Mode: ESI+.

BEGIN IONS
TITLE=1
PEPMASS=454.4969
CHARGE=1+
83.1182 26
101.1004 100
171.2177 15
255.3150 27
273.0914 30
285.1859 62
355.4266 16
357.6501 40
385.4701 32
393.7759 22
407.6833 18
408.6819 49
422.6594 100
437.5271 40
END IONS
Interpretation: Composition C30H64NO+; not identified further. A better scan would help confirm this. Much of the strong signal is not assigned to this ion. tR 70.0 min.

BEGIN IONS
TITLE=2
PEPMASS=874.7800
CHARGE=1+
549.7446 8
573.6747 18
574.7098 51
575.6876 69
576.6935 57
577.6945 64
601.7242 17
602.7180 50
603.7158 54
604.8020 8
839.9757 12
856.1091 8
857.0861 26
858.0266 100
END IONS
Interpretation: Best ion formula, uncertain: C55H104NO6+. A better scan would help confirm this. tR 70.0 min.

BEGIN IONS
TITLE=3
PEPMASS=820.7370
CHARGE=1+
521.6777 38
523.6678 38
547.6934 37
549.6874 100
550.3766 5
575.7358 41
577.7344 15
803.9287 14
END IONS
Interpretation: Composition C51H98NO6+; not identified further. A better scan would help confirm this. tR 70.1 min.

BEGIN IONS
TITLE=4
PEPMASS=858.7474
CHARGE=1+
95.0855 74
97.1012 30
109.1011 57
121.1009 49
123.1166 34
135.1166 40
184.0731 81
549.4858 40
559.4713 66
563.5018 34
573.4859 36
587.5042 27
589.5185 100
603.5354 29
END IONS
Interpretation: Fragments with one fitting formula: 135.1166 C10H15+, 123.1166 C9H15+, 121.1009 C9H13+, 109.1011 C8H13+, 97.1012 C7H13+, 95.0855 C7H11+. tR 70.1 min.

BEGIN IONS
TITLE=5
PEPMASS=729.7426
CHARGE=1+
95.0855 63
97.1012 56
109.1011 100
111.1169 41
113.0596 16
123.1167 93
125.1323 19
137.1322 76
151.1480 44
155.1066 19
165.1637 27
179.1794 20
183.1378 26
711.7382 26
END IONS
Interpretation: Tentative formulas, best first: C50H97O2+, score 0.31. Fragments with one fitting formula: 165.1637 C12H21+, 151.1480 C11H19+, 137.1322 C10H17+, 125.1323 C9H17+, 123.1167 C9H15+, 111.1169 C8H15+, 109.1011 C8H13+, 97.1012 C7H13+, 95.0855 C7H11+. tR 70.1 min.

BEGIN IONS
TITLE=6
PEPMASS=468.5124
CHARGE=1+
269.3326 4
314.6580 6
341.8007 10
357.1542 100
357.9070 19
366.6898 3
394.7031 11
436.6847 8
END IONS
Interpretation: Composition C31H66NO+; not identified further. A better scan would help confirm this. tR 70.2 min.

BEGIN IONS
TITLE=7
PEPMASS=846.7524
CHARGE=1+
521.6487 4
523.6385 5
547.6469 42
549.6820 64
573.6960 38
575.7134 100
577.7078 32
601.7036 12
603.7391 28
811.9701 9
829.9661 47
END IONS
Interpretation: Best ion formula, uncertain: C53H100NO6+. tR 70.3 min.

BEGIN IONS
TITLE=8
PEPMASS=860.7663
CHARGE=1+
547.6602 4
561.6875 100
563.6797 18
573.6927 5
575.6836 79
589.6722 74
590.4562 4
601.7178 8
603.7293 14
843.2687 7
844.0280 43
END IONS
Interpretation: Composition C54H102NO6+; not identified further. A better scan would help confirm this. tR 70.4 min.

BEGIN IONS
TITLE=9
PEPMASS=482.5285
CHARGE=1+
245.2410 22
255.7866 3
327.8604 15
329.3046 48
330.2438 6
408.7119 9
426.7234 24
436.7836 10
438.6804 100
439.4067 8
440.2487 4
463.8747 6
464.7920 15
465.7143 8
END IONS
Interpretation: Composition C32H68NO+; not identified further. A better scan would help confirm this. tR 70.4 min.

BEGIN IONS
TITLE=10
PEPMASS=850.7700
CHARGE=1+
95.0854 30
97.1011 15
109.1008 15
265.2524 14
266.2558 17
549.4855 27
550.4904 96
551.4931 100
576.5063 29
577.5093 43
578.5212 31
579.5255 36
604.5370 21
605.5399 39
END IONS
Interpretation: Fragments with one fitting formula: 109.1008 C8H13+, 97.1011 C7H13+, 95.0854 C7H11+. tR 70.6 min.

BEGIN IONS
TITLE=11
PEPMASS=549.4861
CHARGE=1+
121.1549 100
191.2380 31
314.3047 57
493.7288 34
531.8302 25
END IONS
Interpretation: Composition C35H65O4+; not identified further. A better scan would help confirm this. tR 70.8 min.

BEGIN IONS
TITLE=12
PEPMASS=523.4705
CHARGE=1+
95.0854 100 C7H11+
97.1011 26 C7H13+
109.1010 63 C8H13+
111.1168 17 C8H15+
123.1166 35 C9H15+
125.1323 3
137.1322 17 C10H17+
151.1487 5 C11H19+
193.1946 4 C14H25+
211.2051 22 C14H27O+
221.2267 3
239.2363 14 C16H31O+
523.4709 71 C33H63O4+ (precursor)
END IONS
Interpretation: Best ion formula, uncertain: C33H63O4+. tR 70.8 min.

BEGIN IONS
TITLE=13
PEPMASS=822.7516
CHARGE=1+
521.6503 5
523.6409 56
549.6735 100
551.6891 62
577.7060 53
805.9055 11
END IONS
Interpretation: Composition C51H100NO6+; not identified further. A better scan would help confirm this. tR 70.8 min.

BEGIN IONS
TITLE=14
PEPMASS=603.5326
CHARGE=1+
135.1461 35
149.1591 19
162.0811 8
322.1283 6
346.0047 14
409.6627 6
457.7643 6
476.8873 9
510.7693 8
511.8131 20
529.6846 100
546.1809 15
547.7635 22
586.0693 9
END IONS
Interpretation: Best ion formula, uncertain: C39H71O4+. A better scan would help confirm this. tR 70.8 min.

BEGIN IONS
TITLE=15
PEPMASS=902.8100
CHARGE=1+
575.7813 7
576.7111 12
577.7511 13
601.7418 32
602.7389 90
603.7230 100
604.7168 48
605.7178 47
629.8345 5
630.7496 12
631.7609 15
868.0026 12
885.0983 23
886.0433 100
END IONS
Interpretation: Best ion formula, uncertain: C57H108NO6+. A better scan would help confirm this. tR 70.8 min.

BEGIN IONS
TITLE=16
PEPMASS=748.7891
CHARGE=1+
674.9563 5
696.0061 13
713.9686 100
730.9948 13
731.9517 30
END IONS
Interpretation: Best ion formula, uncertain: C50H102NO2+. A better scan would help confirm this. Much of the strong signal is not assigned to this ion. tR 70.9 min.

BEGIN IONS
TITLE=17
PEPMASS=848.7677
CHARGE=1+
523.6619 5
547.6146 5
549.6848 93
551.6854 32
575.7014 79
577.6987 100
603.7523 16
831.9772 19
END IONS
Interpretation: Composition C53H102NO6+; not identified further. A better scan would help confirm this. tR 70.9 min.

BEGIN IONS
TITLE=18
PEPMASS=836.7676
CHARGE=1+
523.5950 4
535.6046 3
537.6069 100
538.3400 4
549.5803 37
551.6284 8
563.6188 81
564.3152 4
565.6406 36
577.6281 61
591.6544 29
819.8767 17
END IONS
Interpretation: Composition C52H102NO6+; not identified further. A better scan would help confirm this. tR 71.0 min.

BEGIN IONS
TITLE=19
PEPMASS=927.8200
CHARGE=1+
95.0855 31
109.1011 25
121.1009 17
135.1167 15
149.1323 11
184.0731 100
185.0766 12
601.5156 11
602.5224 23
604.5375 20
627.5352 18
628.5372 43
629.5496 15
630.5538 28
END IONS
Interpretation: Fragments with one fitting formula: 149.1323 C11H17+, 135.1167 C10H15+, 121.1009 C9H13+, 109.1011 C8H13+, 95.0855 C7H11+. tR 71.0 min.

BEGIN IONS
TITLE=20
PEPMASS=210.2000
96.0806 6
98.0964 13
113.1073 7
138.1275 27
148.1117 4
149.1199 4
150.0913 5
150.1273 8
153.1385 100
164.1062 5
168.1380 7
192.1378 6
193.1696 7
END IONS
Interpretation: Unknown. tR 71.1 min.

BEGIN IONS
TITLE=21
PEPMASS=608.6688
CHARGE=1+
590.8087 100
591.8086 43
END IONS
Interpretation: Likely inorganic or metal-containing ion. A better scan would help confirm this. Confidence 0.78. tR 71.2 min.

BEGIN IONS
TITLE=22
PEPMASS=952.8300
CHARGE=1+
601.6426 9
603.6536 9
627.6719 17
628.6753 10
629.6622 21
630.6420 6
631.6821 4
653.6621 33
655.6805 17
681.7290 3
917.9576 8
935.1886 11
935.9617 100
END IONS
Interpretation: Best ion formula, uncertain: C61H110NO6+. Much of the strong signal is not assigned to this ion. tR 71.2 min.

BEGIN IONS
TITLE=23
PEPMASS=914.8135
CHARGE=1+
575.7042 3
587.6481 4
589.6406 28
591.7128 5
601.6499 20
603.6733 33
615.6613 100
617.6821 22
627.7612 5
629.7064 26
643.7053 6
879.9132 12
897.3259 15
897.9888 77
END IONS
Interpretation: Composition C58H108NO6+; not identified further. A better scan would help confirm this. tR 71.3 min.

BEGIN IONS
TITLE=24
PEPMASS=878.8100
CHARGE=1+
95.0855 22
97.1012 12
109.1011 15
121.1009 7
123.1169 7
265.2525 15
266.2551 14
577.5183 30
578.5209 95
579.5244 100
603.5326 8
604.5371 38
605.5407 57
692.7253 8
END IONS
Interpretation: Fragments with one fitting formula: 123.1169 C9H15+, 121.1009 C9H13+, 109.1011 C8H13+, 97.1012 C7H13+, 95.0855 C7H11+. tR 71.3 min.

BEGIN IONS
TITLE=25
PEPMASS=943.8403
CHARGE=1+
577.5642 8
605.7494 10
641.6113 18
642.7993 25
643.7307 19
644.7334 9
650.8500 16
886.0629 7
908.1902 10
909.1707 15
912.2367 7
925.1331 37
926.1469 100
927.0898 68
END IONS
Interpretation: Best ion formula, uncertain: C59H111N2O6+. This ion alone may not settle the call. tR 71.5 min.

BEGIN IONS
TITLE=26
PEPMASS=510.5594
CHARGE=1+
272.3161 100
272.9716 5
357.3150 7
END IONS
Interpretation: Best ion formula, uncertain: C34H72NO+. Much of the strong signal is not assigned to this ion. tR 71.5 min.

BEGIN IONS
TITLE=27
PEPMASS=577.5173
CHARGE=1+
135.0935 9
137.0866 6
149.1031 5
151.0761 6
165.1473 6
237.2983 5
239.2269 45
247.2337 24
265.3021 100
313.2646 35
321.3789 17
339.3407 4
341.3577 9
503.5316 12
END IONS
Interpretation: Composition C37H69O4+; not identified further. A better scan would help confirm this. tR 71.6 min.

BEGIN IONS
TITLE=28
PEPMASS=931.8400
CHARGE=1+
602.7674 7
603.5953 14
604.6082 31
605.6887 44
606.6080 27
629.6825 11
630.6895 49 C44H88N+
631.6727 93 C44H87O+
632.6592 71
633.6650 10
896.9341 11
913.1105 8
914.0156 30
915.0282 100
END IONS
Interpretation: Best ion formula, uncertain: C58H111N2O6+. This ion alone may not settle the call. Confidence 0.56. tR 71.6 min.

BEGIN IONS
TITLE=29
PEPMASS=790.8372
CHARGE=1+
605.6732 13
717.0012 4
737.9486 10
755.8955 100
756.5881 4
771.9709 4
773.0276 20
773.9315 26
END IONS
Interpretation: Best ion formula, uncertain: C53H108NO2+. A better scan would help confirm this. Much of the strong signal is not assigned to this ion. tR 71.6 min.

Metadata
Source: Homo sapiens
Mass spectrometer: LTQ Orbitrap Velos
Time: 48 h
Treatment: mock infection
Method: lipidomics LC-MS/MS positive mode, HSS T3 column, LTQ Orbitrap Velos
Material: primary human airway epithelial cells
Title: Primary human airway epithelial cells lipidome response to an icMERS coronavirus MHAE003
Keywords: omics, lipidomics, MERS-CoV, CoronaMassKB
